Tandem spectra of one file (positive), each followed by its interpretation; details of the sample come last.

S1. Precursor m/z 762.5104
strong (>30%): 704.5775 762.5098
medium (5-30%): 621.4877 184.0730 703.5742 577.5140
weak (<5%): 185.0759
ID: Ion formula C43H73NO8P+; adduct and structure open. Elutes at 5.7 min.

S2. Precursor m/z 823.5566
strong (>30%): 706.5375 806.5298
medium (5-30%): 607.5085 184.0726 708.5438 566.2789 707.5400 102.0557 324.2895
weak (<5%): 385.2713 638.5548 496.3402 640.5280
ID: Mass differences fit NH3 to 806.5298. Low-mass fragments fit 102.0557 C4H8NO2+. No confident formula. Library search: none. Elutes at 5.9 min.

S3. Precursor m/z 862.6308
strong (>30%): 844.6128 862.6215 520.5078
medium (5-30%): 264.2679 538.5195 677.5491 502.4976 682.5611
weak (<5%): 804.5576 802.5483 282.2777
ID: A weak lead: Hex2Cer 34:1;O2, C46H87NO13, [M+H]+. (p = 0.67). Elutes at 5.8 min.

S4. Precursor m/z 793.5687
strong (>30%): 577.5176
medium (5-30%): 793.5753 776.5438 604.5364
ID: Mass differences fit NH3 to 776.5438. A weak lead: PS 35:1, C41H78NO10P, [M+NH4]+. Another ion of the same compound would help confirm this. (p = 0.52). Elutes at 6.1 min.

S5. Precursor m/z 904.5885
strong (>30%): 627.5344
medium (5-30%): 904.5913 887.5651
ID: Mass differences fit NH3 to 887.5651. Probably PI 38:4, C47H83O13P, as [M+NH4]+. (p = 0.82). Elutes at 5.6 min.

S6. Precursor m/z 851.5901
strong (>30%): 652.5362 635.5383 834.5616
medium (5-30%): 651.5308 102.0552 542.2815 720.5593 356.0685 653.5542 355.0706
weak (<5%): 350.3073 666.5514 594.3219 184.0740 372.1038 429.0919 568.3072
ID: Mass differences fit NH3 to 834.5616. Low-mass fragments fit 102.0552 C4H8NO2+. No confident formula. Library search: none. Elutes at 6.1 min.

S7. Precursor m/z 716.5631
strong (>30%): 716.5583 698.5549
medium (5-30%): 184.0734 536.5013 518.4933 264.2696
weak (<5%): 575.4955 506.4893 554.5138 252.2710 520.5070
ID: Mass differences fit H2O to 698.5549, C6H12O6 to 536.5013. No confident formula. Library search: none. Elutes at 5.9 min.

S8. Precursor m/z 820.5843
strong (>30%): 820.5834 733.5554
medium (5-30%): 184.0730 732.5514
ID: Likely formula C47H82NO8P ([M+H]+, ion C47H83NO8P+). Class: Glycerophospholipids. (p = 0.85). Elutes at 6.0 min.

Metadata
Organism: Homo sapiens
Strain: GSC 8-11
Genotype: ACADM knockdown (shACADM4)
Material: cultured cells
Title: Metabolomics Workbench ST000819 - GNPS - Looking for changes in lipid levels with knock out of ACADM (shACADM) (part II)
